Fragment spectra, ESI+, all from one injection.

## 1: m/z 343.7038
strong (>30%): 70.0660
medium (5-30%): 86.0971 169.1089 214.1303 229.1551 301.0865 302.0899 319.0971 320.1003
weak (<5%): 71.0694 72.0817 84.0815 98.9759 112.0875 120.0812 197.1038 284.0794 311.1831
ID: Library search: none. No confident formula. Small ions: 86.0971 C5H12N+. Eluted at 8.0 min.

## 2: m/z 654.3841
strong (>30%): 70.0660 [C4H8N+] 427.2563 [C20H35N4O6+]
medium (5-30%): 86.0972 [C5H12N+] 98.0608 [C5H8NO+] 126.0555 [C6H8NO2+] 183.1497 [C10H19N2O+] 195.1134 [C10H15N2O2+] 200.1399 [C9H18N3O2+] 211.1446 [C11H19N2O2+] 228.1345 [C10H18N3O3+] 308.1979 [C16H26N3O3+] 330.2032 [C15H28N3O5+]
weak (<5%): 167.1184 229.1550 233.1504 312.1926 [C15H26N3O4+] 325.1870
ID: [M+H]+ of C30H51N7O9; a weak lead is CCC(C)C(NC(=O)C(N)CC(N)=O)C(=O)N1CCCC1C(=O)N1CCCC1C(=O)NC(CC(C)C)C(=O)NC(C(=O)O)C(C)O or something close to it. Confidence 0.52. Eluted at 8.0 min.
Candidates for C30H51N7O9 [M+H]+, with the chance of each: CCC(C)C(NC(=O)C(N)CC(N)=O)C(=O)N1CCCC1C(=O)N1CCCC1C(=O)NC(CC(C)C)C(=O)NC(C(=O)O)C(C)O (0.52) | CC(C)CC(NC(=O)C1CCCN1C(=O)C1CCCN1C(=O)C(CC(C)C)NC(=O)C(N)CC(N)=O)C(=O)NC(C(=O)O)C(C)O (0.06) | CCC(C)C(NC(=O)C1CCCN1C(=O)C1CCCN1C(=O)C(NC(=O)C(N)CC(N)=O)C(C)CC)C(=O)NC(C(=O)O)C(C)O (in silico) (0.03) | other (0.39)

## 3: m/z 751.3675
strong (>30%): 70.0660 [C4H8N+] 169.1341 [C9H17N2O+] 489.2361 [C24H33N4O7+]
medium (5-30%): 72.0817 [C4H10N+] 86.0972 [C5H12N+] 136.0761 [C8H10NO+] 166.0867 [C9H12NO2+] 197.1290 [C10H17N2O2+] 233.1295 [C13H17N2O2+] 244.1295 [C10H18N3O4+] 261.1243 [C14H17N2O3+] 263.1394 [C14H19N2O3+] 326.1717 [C15H24N3O5+] 413.2415 [C19H33N4O6+] 461.2411 751.3716 [precursor]
weak (<5%): 54.0312 80.9417 120.0816 134.0588 178.1432 181.0982 183.1495 207.8890 208.1088 209.0925 211.1447 219.8676 245.1133 271.0724 278.2884 342.1815 360.1957 374.1728
ID: [M+H]+ of C38H50N6O10; a weak lead is CC(C)C(NC(=O)C1CCCN1C(=O)C(N)Cc1ccc(O)cc1)C(=O)NC(CCC(=O)O)C(=O)N1CCCC1C(=O)NC(Cc1ccccc1)C(=O)O or something close to it. Confidence 0.62. Eluted at 8.0 min.
Candidates for C38H50N6O10 [M+H]+, with the chance of each: CC(C)C(NC(=O)C1CCCN1C(=O)C(N)Cc1ccc(O)cc1)C(=O)NC(CCC(=O)O)C(=O)N1CCCC1C(=O)NC(Cc1ccccc1)C(=O)O (0.62) | other (0.38)

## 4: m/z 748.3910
strong (>30%): 70.0660 [C4H8N+] 72.0816 [C4H10N+] 136.0760 [C8H10NO+] 169.1340 [C9H17N2O+] 181.0977 [C9H13N2O2+] 197.1290 [C10H17N2O2+] 292.1298 [C14H18N3O4+] 328.2237 [C16H30N3O4+]
medium (5-30%): 209.0927 [C10H13N2O3+] 231.1711 [C11H23N2O3+] 244.1660 [C11H22N3O3+] 258.0763 [C14H12NO4+] 258.1093 [C10H16N3O5+] 275.1034 [C14H15N2O4+] 280.1658 [C14H22N3O3+] 338.1344 404.1469 421.1732 439.2551 [C20H39O10+] 457.2671 617.2940 [C29H41N6O9+]
weak (<5%): 84.0815 86.0972 101.0715 129.1024 132.1024 147.0447 [C9H7O2+] 199.1085 217.1335 240.0990 748.3896 [precursor]
ID: [M+H]+ of C35H53N7O11; a weak lead is CC(C)CC(NC(=O)C(NC(=O)C1CCCN1C(=O)C(CCC(=O)O)NC(=O)C(CCC(N)=O)NC(=O)C(N)Cc1ccc(O)cc1)C(C)C)C(=O)O or something close to it. Confidence 0.52. Eluted at 8.0 min.
Candidates for C35H53N7O11 [M+H]+, with the chance of each: CC(C)CC(NC(=O)C(NC(=O)C1CCCN1C(=O)C(CCC(=O)O)NC(=O)C(CCC(N)=O)NC(=O)C(N)Cc1ccc(O)cc1)C(C)C)C(=O)O (0.37) | other (0.63)

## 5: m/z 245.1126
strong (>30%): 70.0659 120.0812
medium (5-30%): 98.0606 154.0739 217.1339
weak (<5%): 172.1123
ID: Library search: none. No confident formula. Small ions: 120.0812 C8H10N+, 98.0606 C5H8NO+. Eluted at 8.1 min.

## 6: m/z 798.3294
strong (>30%): 459.1868 798.3306 [precursor]
medium (5-30%): 70.0660 [C4H8N+] 275.1015 [C12H16N2NaO4+] 362.1329 372.1529 [C14H22N5O7+] 374.0325 397.1850 423.1806 441.1765 590.9088 714.6194 737.6359
weak (<5%): 68.9170 89.0233 [C3H5O3+] 272.0217 353.4382
ID: Likely formula C35H49N7O13 ([M+Na]+, ion C35H49N7NaO13+). Another ion of the same compound would help confirm this. Confidence 0.84. Eluted at 8.1 min.

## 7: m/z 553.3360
strong (>30%): 70.0660 [C4H8N+] 229.1552 [C11H21N2O3+] 326.2081 [C16H28N3O4+]
medium (5-30%): 86.0972 [C5H12N+] 126.0556 [C6H8NO2+] 200.1400 [C9H18N3O2+] 228.1348 [C10H18N3O3+] 244.1298 [C10H18N3O4+] 325.1873 [C15H25N4O4+] 327.1099 553.3306 [precursor]
weak (<5%): 72.0816 [C4H10N+] 84.0816 120.0811 129.1025 147.0768 155.1183 183.1133 183.1500 [C10H19N2O+] 195.1133 211.1445 212.1039
ID: [M+H]+ of C26H44N6O7; a weak lead is CCC(C)C(NC(=O)C(N)CC(N)=O)C(=O)N1CCCC1C(=O)N1CCCC1C(=O)NC(CC(C)C)C(=O)O or something close to it. Likely class: Polypeptides. This scan alone may not settle the call. Confidence 0.52. Eluted at 8.1 min.
Candidates for C26H44N6O7 [M+H]+, with the chance of each: CCC(C)C(NC(=O)C(N)CC(N)=O)C(=O)N1CCCC1C(=O)N1CCCC1C(=O)NC(CC(C)C)C(=O)O (0.30) | CCC(C)C(NC(=O)C1CCCN1C(=O)C1CCCN1C(=O)C(NC(=O)C(N)CC(N)=O)C(C)CC)C(=O)O (in silico) (0.09) | other (0.61)

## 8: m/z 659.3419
strong (>30%): 70.0660 [C4H8N+] 245.1138 [C10H17N2O5+]
medium (5-30%): 120.0813 [C8H10N+] 141.1026 [C7H13N2O+] 169.0976 [C8H13N2O2+] 217.1340 [C13H17N2O+] 227.1031 [C10H15N2O4+] 268.1661 [C13H22N3O3+] 344.1820 [C15H26N3O6+] 489.2356 [C24H33N4O7+] 659.3406 [precursor]
weak (<5%): 143.1183 171.1134 199.1082 [C9H15N2O3+] 229.1190 316.1662 387.2398 392.1820 415.2349 491.2507
ID: [M+H]+ of C32H46N6O9; a weak lead is CC(NC(=O)C(N)C(C)C)C(=O)N1CCCC1C(=O)NC(Cc1ccccc1)C(=O)N1CCCC1C(=O)NC(CCC(=O)O)C(=O)O or something close to it. Likely class: Carboxylic acids and derivatives. This scan alone may not settle the call. Confidence 0.61. Eluted at 8.1 min.
Candidates for C32H46N6O9 [M+H]+, with the chance of each: CC(NC(=O)C(N)C(C)C)C(=O)N1CCCC1C(=O)NC(Cc1ccccc1)C(=O)N1CCCC1C(=O)NC(CCC(=O)O)C(=O)O (0.61) | other (0.39)

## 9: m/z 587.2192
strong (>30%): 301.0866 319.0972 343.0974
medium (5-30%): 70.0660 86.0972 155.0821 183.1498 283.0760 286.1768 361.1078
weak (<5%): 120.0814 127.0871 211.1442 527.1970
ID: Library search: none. No confident formula. Small ions: 155.0821 C7H11N2O2+, 86.0972 C5H12N+. Eluted at 8.1 min.

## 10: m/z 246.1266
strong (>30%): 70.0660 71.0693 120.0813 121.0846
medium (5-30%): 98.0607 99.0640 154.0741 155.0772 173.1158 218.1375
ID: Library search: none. No confident formula. Small ions: 120.0813 C8H10N+, 98.0607 C5H8NO+. Eluted at 8.1 min.

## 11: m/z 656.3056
strong (>30%): 70.0660 [C4H8N+] 144.0812 [C10H10N+] 171.0922 [C11H11N2+] 296.1400 [C17H18N3O2+]
medium (5-30%): 84.0451 [C4H6NO+] 86.0971 [C5H12N+] 101.0714 [C4H9N2O+] 130.0656 [C9H8N+] 183.1132 [C9H15N2O2+] 199.0873 [C12H11N2O+] 227.0820 [C13H11N2O2+] 228.1354 [C10H18N3O3+] 229.1190 [C10H17N2O4+] 240.1498 [C15H18N3+] 246.1455 [C10H20N3O4+] 268.1452 [C16H18N3O+] 411.1682 [C21H23N4O5+] 428.1939 428.2602 429.2632 [C22H33N6O3+] 511.2312 [C25H31N6O6+] 539.2261 [C26H31N6O7+] 656.3058 [precursor]
weak (<5%): 84.0816 126.0555 170.0611 171.0408 183.1494 211.1447 226.1191 244.0932 297.0867 299.0992 427.2545 442.1742 638.2949
ID: Likely formula C31H41N7O9 ([M+H]+, ion C31H42N7O9+). Confidence 0.85. Eluted at 8.1 min.
Candidates for C31H41N7O9 [M+H]+, with the chance of each: CC(C)C(NC(=O)C(CCC(N)=O)NC(=O)C(CC(=O)O)NC(=O)C1Cc2c([nH]c3ccccc23)CN1C(=O)C1CCCN1)C(=O)O (in silico) (0.11) | other (0.89)

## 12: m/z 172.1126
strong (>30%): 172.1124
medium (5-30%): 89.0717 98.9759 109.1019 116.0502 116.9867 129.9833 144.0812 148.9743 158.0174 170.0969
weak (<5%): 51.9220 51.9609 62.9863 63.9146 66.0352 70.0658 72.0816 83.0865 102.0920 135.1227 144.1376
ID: Likely formula C12H13N ([M+H]+, ion C12H14N+). Eluted at 8.1 min.

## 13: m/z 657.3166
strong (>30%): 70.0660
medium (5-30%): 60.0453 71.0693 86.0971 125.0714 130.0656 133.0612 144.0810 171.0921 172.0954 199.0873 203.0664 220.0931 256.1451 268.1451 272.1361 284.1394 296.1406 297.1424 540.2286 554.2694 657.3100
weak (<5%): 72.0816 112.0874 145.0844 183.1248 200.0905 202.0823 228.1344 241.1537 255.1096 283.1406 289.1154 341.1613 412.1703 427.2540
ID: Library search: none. No confident formula. Small ions: 171.0921 C11H11N2+, 144.0810 C10H10N+, 130.0656 C9H8N+, 125.0714 C6H9N2O+, 86.0971 C5H12N+. Eluted at 8.1 min.

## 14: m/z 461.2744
strong (>30%): 110.0718 [C5H8N3+] 223.1558 251.1507 [C12H19N4O2+]
medium (5-30%): 70.0660 [C4H8N+] 72.0816 [C4H10N+] 86.0971 [C5H12N+] 138.0666 [C6H8N3O+] 178.1343 [C10H16N3+] 183.1497 [C10H19N2O+] 206.1291 [C11H16N3O+] 348.1873 364.2212 [C17H31N3NaO4+] 461.2726 [precursor]
weak (<5%): 150.0587 166.0616 211.1443 229.1554 234.1243 319.2135 330.1928 433.2929
ID: Likely formula C22H38N4O5 ([M+Na]+, ion C22H38N4NaO5+). This scan alone may not settle the call. Confidence 0.76. Eluted at 8.1 min.

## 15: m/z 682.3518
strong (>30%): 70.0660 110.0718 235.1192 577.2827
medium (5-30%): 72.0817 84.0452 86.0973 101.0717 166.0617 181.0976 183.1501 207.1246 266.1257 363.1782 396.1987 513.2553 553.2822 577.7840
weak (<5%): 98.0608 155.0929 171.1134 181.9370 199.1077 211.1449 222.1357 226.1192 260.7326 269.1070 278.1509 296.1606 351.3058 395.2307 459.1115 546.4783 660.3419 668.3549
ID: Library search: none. No confident formula. Small ions: 110.0718 C5H8N3+, 101.0717 C4H9N2O+, 84.0452 C4H6NO+. Eluted at 8.2 min.

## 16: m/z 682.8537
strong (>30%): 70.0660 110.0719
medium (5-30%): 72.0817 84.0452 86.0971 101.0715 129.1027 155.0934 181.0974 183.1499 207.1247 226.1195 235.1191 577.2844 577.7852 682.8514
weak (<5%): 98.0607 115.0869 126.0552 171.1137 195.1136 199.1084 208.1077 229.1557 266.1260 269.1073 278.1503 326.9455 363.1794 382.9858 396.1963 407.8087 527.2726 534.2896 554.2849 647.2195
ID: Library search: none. No confident formula. Small ions: 155.0934 C6H11N4O+, 129.1027 C6H13N2O+, 110.0719 C5H8N3+, 101.0715 C4H9N2O+, 86.0971 C5H12N+, 84.0452 C4H6NO+. Eluted at 8.2 min.

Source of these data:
Organism or sample type: Pseudomonas frederiksbergensis
Instrument: Q Exactive
Preparation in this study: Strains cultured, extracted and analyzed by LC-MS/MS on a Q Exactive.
Strain: OS210
Dataset: Tiny Earth JGI strains Batch 1
Keywords: Tiny Earth, JGI, Antibiotic Discovery
